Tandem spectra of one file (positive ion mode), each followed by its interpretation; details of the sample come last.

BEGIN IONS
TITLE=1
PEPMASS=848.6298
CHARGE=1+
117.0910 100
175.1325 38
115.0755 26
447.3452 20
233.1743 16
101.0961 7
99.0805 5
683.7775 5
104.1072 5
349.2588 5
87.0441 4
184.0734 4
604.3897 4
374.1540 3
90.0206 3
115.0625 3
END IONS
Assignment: Low-mass fragments fit 117.0910 C6H13O2+, 115.0755 C6H11O2+, 101.0961 C6H13O+, 99.0805 C6H11O+. tR 10.3 min.

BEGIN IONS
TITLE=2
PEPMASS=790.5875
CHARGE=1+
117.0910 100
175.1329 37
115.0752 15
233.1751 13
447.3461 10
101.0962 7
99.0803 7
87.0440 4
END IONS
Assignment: Low-mass fragments fit 117.0910 C6H13O2+, 115.0752 C6H11O2+, 101.0962 C6H13O+, 99.0803 C6H11O+. tR 10.1 min.

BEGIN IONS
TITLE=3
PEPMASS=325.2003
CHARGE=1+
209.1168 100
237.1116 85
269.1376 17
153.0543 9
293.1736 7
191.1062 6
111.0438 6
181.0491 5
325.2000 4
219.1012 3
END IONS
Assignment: No confident match or formula. tR 10.1 min.

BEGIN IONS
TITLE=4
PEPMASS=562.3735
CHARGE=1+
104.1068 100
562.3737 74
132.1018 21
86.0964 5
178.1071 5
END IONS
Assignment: Low-mass fragments fit 132.1018 C6H14NO2+, 104.1068 C5H14NO+. Commonly read as 104.1068 (choline), though other structures fit. tR 10.1 min.

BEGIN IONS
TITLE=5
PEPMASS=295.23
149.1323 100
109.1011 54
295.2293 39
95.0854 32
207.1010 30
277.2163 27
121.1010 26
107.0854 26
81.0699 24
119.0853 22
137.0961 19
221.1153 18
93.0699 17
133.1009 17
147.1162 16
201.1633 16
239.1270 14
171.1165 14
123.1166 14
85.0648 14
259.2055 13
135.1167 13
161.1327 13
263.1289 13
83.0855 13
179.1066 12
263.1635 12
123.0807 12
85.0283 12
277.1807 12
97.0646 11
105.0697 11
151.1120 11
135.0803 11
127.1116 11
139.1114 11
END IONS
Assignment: Low-mass fragments fit 95.0854 C7H11+, 93.0699 C7H9+, 85.0648 C5H9O+, 85.0283 C4H5O2+, 83.0855 C6H11+, 81.0699 C6H9+. tR 10.1 min.

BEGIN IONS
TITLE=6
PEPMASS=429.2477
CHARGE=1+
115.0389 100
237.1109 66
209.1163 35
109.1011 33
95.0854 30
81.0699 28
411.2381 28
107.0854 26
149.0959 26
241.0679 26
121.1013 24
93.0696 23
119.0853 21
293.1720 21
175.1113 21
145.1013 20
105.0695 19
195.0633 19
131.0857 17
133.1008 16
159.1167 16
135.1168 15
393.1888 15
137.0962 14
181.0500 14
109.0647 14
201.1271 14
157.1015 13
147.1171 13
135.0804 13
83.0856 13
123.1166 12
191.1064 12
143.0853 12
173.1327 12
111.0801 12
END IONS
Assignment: Low-mass fragments fit 173.1327 C13H17+, 159.1167 C12H15+, 157.1015 C12H13+, 149.0959 C10H13O+, 147.1171 C11H15+, 143.0853 C11H11+, 137.0962 C9H13O+, 135.1168 C10H15+, 135.0804 C9H11O+, 133.1008 C10H13+, 131.0857 C10H11+, 123.1166 C9H15+, 121.1013 C9H13+, 119.0853 C9H11+, 115.0389 C5H7O3+, 109.1011 C8H13+, 109.0647 C7H9O+, 107.0854 C8H11+, 105.0695 C8H9+, 95.0854 C7H11+, 93.0696 C7H9+, 83.0856 C6H11+, 81.0699 C6H9+. tR 10.2 min.

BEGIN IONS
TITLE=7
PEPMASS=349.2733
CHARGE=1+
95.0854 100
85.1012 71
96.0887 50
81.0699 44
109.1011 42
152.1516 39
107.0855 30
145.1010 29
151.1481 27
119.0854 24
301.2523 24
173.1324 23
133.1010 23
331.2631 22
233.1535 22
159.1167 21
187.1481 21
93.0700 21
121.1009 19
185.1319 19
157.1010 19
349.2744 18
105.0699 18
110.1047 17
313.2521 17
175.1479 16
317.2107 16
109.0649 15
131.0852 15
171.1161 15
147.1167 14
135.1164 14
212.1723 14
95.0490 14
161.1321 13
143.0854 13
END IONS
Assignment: Low-mass fragments fit 173.1324 C13H17+, 161.1321 C12H17+, 159.1167 C12H15+, 151.1481 C11H19+, 147.1167 C11H15+, 143.0854 C11H11+, 135.1164 C10H15+, 133.1010 C10H13+, 131.0852 C10H11+, 121.1009 C9H13+, 119.0854 C9H11+, 109.1011 C8H13+, 109.0649 C7H9O+, 107.0855 C8H11+, 105.0699 C8H9+, 95.0854 C7H11+, 95.0490 C6H7O+, 93.0700 C7H9+, 85.1012 C6H13+, 81.0699 C6H9+. tR 10.2 min.

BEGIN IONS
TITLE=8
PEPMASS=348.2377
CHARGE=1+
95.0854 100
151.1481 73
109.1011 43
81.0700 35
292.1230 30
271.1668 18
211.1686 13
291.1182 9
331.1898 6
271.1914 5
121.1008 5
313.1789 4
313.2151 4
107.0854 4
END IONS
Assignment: Low-mass fragments fit 151.1481 C11H19+, 109.1011 C8H13+, 95.0854 C7H11+, 81.0700 C6H9+. tR 10.1 min.

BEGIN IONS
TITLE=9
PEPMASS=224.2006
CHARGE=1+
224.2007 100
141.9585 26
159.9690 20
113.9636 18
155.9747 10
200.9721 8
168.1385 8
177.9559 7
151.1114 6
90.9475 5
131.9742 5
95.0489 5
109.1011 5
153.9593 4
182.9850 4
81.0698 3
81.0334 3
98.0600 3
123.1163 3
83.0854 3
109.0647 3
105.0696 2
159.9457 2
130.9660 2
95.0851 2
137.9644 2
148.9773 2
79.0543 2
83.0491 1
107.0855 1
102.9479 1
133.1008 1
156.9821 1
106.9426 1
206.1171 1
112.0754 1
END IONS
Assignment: Low-mass fragments fit 168.1385 C10H18NO+, 123.1163 C9H15+, 109.1011 C8H13+, 109.0647 C7H9O+, 98.0600 C5H8NO+, 95.0851 C7H11+, 83.0854 C6H11+, 81.0698 C6H9+, 81.0334 C5H5O+, 79.0543 C6H7+. tR 10.1 min.

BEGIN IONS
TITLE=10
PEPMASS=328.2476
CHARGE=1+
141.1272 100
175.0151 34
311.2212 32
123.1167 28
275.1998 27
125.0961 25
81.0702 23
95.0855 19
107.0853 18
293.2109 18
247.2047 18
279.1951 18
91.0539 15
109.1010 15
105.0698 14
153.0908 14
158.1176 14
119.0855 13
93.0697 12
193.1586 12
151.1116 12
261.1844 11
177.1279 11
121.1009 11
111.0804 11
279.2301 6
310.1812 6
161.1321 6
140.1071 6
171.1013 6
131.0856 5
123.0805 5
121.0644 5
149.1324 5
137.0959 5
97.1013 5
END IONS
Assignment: Low-mass fragments fit 158.1176 C8H16NO2+, 151.1116 C10H15O+, 149.1324 C11H17+, 141.1272 C9H17O+, 140.1071 C8H14NO+, 137.0959 C9H13O+, 125.0961 C8H13O+, 123.1167 C9H15+, 123.0805 C8H11O+, 121.1009 C9H13+, 119.0855 C9H11+, 111.0804 C7H11O+, 109.1010 C8H13+, 107.0853 C8H11+, 105.0698 C8H9+, 95.0855 C7H11+, 93.0697 C7H9+, 91.0539 C7H7+, 81.0702 C6H9+. Commonly read as 91.0539 (benzyl or tropylium), though other structures fit. tR 10.2 min.

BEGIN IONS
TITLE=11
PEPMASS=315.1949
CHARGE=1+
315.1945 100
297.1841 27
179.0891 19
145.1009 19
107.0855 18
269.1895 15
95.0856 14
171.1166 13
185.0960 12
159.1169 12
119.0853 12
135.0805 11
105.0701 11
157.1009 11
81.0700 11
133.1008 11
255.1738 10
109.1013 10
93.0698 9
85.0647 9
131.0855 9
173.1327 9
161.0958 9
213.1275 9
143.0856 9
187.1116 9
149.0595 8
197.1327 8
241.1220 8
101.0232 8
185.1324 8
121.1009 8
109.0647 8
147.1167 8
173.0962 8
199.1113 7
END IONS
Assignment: Low-mass fragments fit 173.1327 C13H17+, 171.1166 C13H15+, 159.1169 C12H15+, 157.1009 C12H13+, 147.1167 C11H15+, 143.0856 C11H11+, 135.0805 C9H11O+, 133.1008 C10H13+, 131.0855 C10H11+, 121.1009 C9H13+, 119.0853 C9H11+, 109.1013 C8H13+, 109.0647 C7H9O+, 107.0855 C8H11+, 105.0701 C8H9+, 101.0232 C4H5O3+, 95.0856 C7H11+, 93.0698 C7H9+, 85.0647 C5H9O+, 81.0700 C6H9+. tR 10.0 min.

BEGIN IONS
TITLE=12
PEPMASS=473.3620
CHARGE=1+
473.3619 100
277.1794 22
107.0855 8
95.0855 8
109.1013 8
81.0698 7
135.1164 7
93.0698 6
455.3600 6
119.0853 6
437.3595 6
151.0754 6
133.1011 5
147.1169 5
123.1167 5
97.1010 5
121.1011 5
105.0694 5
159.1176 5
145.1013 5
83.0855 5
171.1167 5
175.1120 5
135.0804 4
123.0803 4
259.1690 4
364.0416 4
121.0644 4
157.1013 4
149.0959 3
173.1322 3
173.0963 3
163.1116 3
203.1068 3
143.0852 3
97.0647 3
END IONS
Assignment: Low-mass fragments fit 173.1322 C13H17+, 171.1167 C13H15+, 163.1116 C11H15O+, 157.1013 C12H13+, 149.0959 C10H13O+, 147.1169 C11H15+, 143.0852 C11H11+, 135.1164 C10H15+, 135.0804 C9H11O+, 133.1011 C10H13+, 123.1167 C9H15+, 123.0803 C8H11O+, 121.1011 C9H13+, 119.0853 C9H11+, 109.1013 C8H13+, 107.0855 C8H11+, 105.0694 C8H9+, 97.1010 C7H13+, 97.0647 C6H9O+, 95.0855 C7H11+, 93.0698 C7H9+, 83.0855 C6H11+, 81.0698 C6H9+. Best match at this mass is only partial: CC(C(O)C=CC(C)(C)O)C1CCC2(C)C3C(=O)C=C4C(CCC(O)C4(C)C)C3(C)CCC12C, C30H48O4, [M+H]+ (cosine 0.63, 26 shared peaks). tR 10.2 min.

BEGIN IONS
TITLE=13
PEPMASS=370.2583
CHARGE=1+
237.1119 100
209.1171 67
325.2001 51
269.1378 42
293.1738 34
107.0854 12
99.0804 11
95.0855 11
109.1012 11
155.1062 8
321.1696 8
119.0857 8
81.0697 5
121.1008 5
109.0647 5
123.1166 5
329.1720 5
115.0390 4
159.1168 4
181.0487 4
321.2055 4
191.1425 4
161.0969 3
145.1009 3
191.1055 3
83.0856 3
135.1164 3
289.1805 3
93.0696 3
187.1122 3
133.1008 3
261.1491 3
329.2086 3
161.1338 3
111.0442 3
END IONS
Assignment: Low-mass fragments fit 119.0857 C9H11+, 109.1012 C8H13+, 107.0854 C8H11+, 99.0804 C6H11O+, 95.0855 C7H11+. tR 10.1 min.

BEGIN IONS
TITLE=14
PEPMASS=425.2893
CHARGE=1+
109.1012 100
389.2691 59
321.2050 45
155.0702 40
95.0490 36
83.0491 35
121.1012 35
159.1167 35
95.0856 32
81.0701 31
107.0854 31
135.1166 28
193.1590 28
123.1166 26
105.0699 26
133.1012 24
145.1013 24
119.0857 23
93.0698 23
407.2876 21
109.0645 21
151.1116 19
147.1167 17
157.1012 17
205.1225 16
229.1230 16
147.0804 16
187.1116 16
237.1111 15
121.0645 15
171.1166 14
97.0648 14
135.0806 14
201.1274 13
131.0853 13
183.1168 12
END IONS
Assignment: Low-mass fragments fit 171.1166 C13H15+, 159.1167 C12H15+, 157.1012 C12H13+, 155.0702 C8H11O3+, 151.1116 C10H15O+, 147.1167 C11H15+, 135.1166 C10H15+, 135.0806 C9H11O+, 133.1012 C10H13+, 131.0853 C10H11+, 123.1166 C9H15+, 121.1012 C9H13+, 119.0857 C9H11+, 109.1012 C8H13+, 107.0854 C8H11+, 105.0699 C8H9+, 97.0648 C6H9O+, 95.0856 C7H11+, 95.0490 C6H7O+, 93.0698 C7H9+, 83.0491 C5H7O+, 81.0701 C6H9+. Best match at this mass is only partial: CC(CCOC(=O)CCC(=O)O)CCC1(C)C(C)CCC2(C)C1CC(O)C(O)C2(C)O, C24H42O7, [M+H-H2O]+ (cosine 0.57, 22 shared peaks). tR 10.2 min.

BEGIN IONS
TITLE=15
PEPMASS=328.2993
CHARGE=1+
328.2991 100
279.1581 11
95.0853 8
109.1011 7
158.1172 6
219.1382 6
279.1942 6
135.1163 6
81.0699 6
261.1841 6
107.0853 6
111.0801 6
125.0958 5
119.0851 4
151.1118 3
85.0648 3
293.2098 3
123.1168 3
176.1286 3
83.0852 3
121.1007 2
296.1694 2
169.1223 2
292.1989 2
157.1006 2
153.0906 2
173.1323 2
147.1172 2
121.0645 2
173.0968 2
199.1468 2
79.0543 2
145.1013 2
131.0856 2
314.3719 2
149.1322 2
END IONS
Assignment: Low-mass fragments fit 173.1323 C13H17+, 157.1006 C12H13+, 149.1322 C11H17+, 147.1172 C11H15+, 135.1163 C10H15+, 131.0856 C10H11+, 123.1168 C9H15+, 121.1007 C9H13+, 119.0851 C9H11+, 109.1011 C8H13+, 107.0853 C8H11+, 95.0853 C7H11+, 85.0648 C5H9O+, 83.0852 C6H11+, 81.0699 C6H9+, 79.0543 C6H7+. tR 10.1 min.

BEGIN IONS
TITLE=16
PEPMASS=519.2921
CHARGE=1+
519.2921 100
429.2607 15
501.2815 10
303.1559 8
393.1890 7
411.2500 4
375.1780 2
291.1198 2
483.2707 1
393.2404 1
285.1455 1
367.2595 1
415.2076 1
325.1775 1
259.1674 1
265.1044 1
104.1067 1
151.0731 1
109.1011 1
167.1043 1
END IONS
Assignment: Unknown. tR 10.3 min.
